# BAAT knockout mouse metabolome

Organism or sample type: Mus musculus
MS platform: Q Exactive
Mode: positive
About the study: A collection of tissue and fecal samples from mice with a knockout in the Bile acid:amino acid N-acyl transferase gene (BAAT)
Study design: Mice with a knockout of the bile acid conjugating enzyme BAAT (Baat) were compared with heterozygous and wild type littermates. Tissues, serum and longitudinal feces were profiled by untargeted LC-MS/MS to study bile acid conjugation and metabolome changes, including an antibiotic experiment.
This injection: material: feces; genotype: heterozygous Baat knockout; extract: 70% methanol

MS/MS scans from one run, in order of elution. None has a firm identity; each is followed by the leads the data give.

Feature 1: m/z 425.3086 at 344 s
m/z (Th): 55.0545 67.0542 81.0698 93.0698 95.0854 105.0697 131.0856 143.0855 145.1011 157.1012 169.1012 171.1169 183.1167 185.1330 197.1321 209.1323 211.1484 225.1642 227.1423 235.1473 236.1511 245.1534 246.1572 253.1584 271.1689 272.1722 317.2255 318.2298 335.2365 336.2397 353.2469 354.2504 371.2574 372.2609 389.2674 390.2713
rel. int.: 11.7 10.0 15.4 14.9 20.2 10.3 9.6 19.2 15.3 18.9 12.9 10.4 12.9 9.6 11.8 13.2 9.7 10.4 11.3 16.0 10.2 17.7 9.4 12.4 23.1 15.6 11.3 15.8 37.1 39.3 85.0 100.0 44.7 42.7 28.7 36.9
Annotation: Ion formula C24H42NO5+; adduct and structure open. Class: Steroids and steroid derivatives. The selected precursor is its M+1 isotope peak. Confidence 0.98.

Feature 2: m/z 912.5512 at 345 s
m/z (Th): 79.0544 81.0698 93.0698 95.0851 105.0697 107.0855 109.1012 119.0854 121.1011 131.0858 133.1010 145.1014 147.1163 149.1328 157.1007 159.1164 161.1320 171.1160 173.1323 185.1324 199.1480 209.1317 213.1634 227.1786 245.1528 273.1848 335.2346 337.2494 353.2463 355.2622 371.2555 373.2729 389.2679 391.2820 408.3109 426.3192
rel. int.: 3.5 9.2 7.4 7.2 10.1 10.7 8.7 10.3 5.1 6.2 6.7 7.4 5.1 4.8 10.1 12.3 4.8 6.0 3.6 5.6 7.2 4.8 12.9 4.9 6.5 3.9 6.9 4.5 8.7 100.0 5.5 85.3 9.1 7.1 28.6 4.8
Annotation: Low-mass fragments fit 159.1164 C12H15+, 157.1007 C12H13+, 147.1163 C11H15+, 145.1014 C11H13+, 133.1010 C10H13+, 131.0858 C10H11+, 121.1011 C9H13+, 119.0854 C9H11+, 109.1012 C8H13+, 107.0855 C8H11+, 105.0697 C8H9+, 95.0851 C7H11+, 93.0698 C7H9+, 81.0698 C6H9+.

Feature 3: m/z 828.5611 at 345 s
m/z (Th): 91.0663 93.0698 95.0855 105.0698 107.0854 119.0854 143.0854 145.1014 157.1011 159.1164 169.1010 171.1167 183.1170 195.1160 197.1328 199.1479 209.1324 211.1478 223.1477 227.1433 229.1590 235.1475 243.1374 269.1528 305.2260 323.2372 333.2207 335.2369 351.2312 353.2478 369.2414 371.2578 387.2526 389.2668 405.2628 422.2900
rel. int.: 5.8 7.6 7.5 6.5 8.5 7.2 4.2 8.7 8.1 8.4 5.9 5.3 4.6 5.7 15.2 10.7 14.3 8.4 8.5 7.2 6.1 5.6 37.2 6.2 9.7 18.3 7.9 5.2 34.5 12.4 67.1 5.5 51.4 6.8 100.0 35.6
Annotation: Low-mass fragments fit 171.1167 C13H15+, 169.1010 C13H13+, 159.1164 C12H15+, 157.1011 C12H13+, 145.1014 C11H13+, 119.0854 C9H11+, 107.0854 C8H11+, 105.0698 C8H9+, 95.0855 C7H11+, 93.0698 C7H9+.

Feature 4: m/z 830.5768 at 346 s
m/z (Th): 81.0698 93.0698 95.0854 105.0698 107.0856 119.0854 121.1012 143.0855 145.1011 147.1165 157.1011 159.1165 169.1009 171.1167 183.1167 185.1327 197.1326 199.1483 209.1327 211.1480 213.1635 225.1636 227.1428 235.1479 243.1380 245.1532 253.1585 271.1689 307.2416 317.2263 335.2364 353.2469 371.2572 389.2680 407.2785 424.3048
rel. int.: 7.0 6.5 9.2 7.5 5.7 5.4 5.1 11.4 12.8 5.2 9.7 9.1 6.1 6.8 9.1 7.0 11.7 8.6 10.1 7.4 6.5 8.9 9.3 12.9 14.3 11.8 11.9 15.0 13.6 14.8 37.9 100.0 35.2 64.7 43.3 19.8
assignment: [C6H9+] [C7H9+] [C7H11+] [C8H9+] [C8H11+] [C9H11+] [C9H13+] [C11H11+] [C11H13+] [C11H15+] [C12H13+] [C12H15+] [C13H13+] [C13H15+] [C14H15+] [C14H17+] [C15H17+] [C15H19+] [C16H17+] [C16H19+] [C16H21+] [C17H21+] [C16H19O+] [C18H19+] [C16H19O2+] [C16H21O2+] [C18H21O+] [C18H23O2+] [C23H31+] [C24H29+] [C24H31O+] [C24H33O2+] [C24H35O3+] [C24H37O4+] [C24H39O5+] [C24H42NO5+]
Annotation: [2M+NH4]+ of C24H38O5; best candidate, uncertain: 3-alpha-7-beta-12-keto, CC(CCC(=O)O)C1CCC2C3C(O)CC4CC(O)CCC4(C)C3CC(=O)C12C. Class: Steroids and steroid derivatives. This ion alone may not settle the call. Confidence 0.56.

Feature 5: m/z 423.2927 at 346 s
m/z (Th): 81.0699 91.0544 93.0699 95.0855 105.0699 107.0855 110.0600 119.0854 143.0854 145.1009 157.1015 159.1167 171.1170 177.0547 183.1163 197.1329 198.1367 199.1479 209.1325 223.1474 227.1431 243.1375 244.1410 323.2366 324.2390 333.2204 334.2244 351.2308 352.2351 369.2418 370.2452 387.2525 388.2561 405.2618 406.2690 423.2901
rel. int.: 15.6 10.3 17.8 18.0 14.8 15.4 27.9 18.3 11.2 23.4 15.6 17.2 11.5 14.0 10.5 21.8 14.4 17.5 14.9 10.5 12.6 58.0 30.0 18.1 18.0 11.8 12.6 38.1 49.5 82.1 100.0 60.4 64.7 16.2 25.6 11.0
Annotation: Ion formula probably C24H40NO5+. Class: Steroids and steroid derivatives. The selected precursor is its M+1 isotope peak. Confidence 0.89.

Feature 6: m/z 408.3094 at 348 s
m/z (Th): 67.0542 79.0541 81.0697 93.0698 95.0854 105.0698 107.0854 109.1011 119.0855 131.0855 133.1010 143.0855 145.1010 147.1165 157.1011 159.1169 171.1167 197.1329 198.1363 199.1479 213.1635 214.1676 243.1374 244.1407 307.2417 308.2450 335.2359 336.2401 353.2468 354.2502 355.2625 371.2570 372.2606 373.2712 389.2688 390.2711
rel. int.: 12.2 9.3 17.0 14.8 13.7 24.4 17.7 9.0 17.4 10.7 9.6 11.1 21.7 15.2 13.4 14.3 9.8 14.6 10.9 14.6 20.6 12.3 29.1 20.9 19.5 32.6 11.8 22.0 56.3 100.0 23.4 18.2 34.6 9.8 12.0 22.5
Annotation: Ion formula C24H42NO4+; adduct and structure open. This scan alone may not settle the call. Some main peaks are unassigned, so the spectrum may be mixed.

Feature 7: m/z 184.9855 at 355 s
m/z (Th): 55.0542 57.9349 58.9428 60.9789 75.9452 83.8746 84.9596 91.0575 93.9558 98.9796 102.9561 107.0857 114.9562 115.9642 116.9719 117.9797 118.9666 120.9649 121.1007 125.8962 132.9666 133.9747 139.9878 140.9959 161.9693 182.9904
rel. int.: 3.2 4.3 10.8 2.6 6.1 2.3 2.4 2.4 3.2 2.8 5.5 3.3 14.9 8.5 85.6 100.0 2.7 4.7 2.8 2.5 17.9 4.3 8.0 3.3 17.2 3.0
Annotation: Likely inorganic or metal-containing ion. Confidence 0.80.

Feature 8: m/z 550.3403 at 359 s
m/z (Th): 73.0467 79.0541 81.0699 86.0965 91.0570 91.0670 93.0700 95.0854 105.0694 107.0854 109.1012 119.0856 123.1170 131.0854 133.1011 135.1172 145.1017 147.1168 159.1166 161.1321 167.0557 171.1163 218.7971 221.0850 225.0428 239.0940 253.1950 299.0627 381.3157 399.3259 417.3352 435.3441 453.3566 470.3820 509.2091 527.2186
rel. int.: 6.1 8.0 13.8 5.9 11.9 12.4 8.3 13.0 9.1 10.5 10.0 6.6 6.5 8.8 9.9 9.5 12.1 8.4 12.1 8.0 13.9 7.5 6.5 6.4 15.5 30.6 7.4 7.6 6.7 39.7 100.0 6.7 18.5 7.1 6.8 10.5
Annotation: Ion formula C27H52NO8S+; adduct and structure open.

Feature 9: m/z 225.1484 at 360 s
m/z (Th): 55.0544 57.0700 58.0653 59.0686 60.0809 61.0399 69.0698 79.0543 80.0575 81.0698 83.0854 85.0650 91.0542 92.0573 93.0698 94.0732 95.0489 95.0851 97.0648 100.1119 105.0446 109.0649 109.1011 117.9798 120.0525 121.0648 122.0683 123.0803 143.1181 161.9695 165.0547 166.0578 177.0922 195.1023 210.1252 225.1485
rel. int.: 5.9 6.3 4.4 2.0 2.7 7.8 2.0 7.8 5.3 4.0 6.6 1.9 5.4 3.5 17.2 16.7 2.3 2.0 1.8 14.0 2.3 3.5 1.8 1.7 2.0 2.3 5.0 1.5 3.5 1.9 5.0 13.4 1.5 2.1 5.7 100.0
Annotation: Likely formula C13H20O3 ([M+H]+, ion C13H21O3+).

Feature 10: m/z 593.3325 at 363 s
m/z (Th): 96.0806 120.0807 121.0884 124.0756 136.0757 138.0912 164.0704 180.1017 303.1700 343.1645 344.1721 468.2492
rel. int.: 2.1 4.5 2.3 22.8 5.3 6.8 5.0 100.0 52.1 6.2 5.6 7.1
assignment: - [C8H10N+] - [C7H10NO+] [C8H10NO+] [C8H12NO+] [C9H10NO2+] [C10H14NO2+] [C17H23N2O3+] [C19H23N2O4+] - [C26H34N3O5+]
Annotation: [M+H]+ of C33H44N4O6, probably Urobilinogen, CCC1=C(C)C(Cc2[nH]c(Cc3[nH]c(CC4NC(=O)C(C)=C4CC)c(C)c3CCC(=O)O)c(CCC(=O)O)c2C)NC1=O. Class: Tetrapyrroles and derivatives. Confidence 0.71.
Ranked candidates for C33H44N4O6 [M+H]+: Urobilinogen, CCC1=C(C)C(Cc2[nH]c(Cc3[nH]c(CC4NC(=O)C(C)=C4CC)c(C)c3CCC(=O)O)c(CCC(=O)O)c2C)NC1=O, p=0.71 | CCC1=C(C)C(Cc2[nH]c(Cc3[nH]c(CC4NC(=O)C(CC)=C4C)c(C)c3CCC(=O)O)c(CCC(=O)O)c2C)NC1=O, p=0.06 | not listed, p=0.23

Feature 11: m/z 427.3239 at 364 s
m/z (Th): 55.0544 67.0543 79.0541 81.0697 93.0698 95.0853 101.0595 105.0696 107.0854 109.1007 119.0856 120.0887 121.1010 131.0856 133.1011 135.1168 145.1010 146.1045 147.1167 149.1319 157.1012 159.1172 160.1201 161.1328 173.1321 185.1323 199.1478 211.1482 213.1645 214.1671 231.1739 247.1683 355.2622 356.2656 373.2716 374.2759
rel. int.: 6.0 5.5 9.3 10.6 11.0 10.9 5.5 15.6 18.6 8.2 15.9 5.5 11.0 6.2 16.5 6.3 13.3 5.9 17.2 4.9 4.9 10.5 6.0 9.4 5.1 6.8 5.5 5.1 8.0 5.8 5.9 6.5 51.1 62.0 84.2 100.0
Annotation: Ion formula C24H44NO5+; adduct and structure open. The selected precursor is its M+1 isotope peak.

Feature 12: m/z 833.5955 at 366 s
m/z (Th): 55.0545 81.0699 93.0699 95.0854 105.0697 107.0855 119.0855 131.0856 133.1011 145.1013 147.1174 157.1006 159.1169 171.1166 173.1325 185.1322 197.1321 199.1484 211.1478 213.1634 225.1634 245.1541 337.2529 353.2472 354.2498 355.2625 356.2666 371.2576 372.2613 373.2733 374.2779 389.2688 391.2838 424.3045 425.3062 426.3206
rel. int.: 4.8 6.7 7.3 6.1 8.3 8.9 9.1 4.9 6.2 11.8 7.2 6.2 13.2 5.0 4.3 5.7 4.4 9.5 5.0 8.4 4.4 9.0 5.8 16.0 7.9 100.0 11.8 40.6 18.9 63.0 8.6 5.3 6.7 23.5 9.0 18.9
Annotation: Ion formula probably C48H82NO10+. The selected precursor is its M+1 isotope peak. Confidence 0.81.

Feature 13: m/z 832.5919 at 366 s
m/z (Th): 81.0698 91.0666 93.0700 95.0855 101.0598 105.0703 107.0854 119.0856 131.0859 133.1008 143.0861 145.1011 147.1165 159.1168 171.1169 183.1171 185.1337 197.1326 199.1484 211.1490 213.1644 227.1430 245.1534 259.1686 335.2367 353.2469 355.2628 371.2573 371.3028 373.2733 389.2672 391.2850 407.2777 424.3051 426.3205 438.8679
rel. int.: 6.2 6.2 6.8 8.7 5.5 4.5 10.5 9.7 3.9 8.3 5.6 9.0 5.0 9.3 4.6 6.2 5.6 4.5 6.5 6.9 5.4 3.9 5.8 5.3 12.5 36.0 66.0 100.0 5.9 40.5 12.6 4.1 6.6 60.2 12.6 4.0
assignment: [C6H9+] - [C7H9+] [C7H11+] [C5H9O2+] [C8H9+] [C8H11+] [C9H11+] - [C10H13+] [C11H11+] [C11H13+] [C11H15+] [C12H15+] [C13H15+] [C14H15+] - [C15H17+] [C15H19+] - [C16H21+] - [C16H21O2+] [C17H23O2+] [C24H31O+] [C24H33O2+] [C24H35O2+] [C24H35O3+] - [C24H37O3+] [C24H37O4+] [C24H39O4+] [C24H39O5+] [C24H42NO5+] [C24H44NO5+] -
Annotation: Ion formula probably C48H82NO10+. Class: Steroids and steroid derivatives. Confidence 0.82.

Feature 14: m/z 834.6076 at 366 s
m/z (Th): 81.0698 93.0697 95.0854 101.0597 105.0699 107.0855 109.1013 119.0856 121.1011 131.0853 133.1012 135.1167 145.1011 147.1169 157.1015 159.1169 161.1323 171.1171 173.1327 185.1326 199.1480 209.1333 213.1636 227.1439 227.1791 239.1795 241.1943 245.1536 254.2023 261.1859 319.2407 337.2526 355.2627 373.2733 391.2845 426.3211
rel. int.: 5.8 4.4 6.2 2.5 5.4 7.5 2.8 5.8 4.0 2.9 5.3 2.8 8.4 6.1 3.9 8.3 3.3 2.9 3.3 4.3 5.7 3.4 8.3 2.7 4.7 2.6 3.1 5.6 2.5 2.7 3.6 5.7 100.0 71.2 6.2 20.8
assignment: [C6H9+] [C7H9+] [C7H11+] - [C8H9+] [C8H11+] - [C9H11+] - - [C10H13+] - [C11H13+] [C11H15+] - [C12H15+] - - - [C14H17+] [C15H19+] - [C16H21+] - [C17H23+] - - [C16H21O2+] - - - [C24H33O+] [C24H35O2+] [C24H37O3+] [C24H39O4+] [C24H44NO5+]
Annotation: [2M+NH4]+ of C24H40O5; best candidate, uncertain: cholic acid, CC(CCC(=O)O)C1CCC2C3C(O)CC4CC(O)CCC4(C)C3CC(O)C12C. Class: Steroids and steroid derivatives. This ion alone may not settle the call. Confidence 0.53.

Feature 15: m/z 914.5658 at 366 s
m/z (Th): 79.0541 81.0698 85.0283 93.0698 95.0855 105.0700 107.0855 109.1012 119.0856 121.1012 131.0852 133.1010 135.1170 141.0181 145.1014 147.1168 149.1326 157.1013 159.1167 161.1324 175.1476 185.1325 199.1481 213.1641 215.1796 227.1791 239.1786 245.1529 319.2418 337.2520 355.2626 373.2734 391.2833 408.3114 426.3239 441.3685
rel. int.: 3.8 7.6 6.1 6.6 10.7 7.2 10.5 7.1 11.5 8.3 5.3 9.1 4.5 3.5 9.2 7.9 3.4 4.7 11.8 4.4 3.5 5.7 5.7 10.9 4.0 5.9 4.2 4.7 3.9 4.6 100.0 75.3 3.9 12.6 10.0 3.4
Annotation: Low-mass fragments fit 159.1167 C12H15+, 147.1168 C11H15+, 145.1014 C11H13+, 133.1010 C10H13+, 131.0852 C10H11+, 121.1012 C9H13+, 119.0856 C9H11+, 109.1012 C8H13+, 107.0855 C8H11+, 105.0700 C8H9+, 95.0855 C7H11+, 93.0698 C7H9+, 85.0283 C4H5O2+, 81.0698 C6H9+.

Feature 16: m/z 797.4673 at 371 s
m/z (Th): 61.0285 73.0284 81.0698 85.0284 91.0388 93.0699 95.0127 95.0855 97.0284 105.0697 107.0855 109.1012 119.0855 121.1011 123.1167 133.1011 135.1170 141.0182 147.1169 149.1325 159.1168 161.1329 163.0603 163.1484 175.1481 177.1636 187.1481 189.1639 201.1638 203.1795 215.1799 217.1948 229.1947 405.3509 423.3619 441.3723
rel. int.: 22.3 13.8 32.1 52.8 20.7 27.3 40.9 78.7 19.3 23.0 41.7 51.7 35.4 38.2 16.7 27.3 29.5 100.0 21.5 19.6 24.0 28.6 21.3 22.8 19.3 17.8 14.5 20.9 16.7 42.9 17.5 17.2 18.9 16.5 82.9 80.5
assignment: [C2H5O2+] [C3H5O2+] [C6H9+] [C4H5O2+] [C3H7O3+] [C7H9+] [C5H3O2+] [C7H11+] [C5H5O2+] [C8H9+] [C8H11+] [C8H13+] [C9H11+] [C9H13+] [C9H15+] [C10H13+] [C10H15+] [C6H5O4+] [C11H15+] [C11H17+] [C12H15+] [C12H17+] [C6H11O5+] [C12H19+] [C13H19+] [C13H21+] [C14H19+] [C14H21+] [C15H21+] [C15H23+] [C16H23+] [C16H25+] [C17H25+] [C30H45+] [C30H47O+] [C30H49O2+]
Annotation: Tentatively Soyasaponin III, CC1(C)CC(O)C2(C)CCC3(C)C(=CCC4C5(C)CCC(OC6OC(C(=O)O)C(O)C(O)C6OC6OC(CO)C(O)C(O)C6O)C(C)(CO)C5CCC43C)C2C1 or a related isomer (C42H68O14, [M+H]+). Confidence 0.52.
Ranked candidates for C42H68O14 [M+H]+: Soyasaponin III, CC1(C)CC(O)C2(C)CCC3(C)C(=CCC4C5(C)CCC(OC6OC(C(=O)O)C(O)C(O)C6OC6OC(CO)C(O)C(O)C6O)C(C)(CO)C5CCC43C)C2C1, p=0.29 | not listed, p=0.71
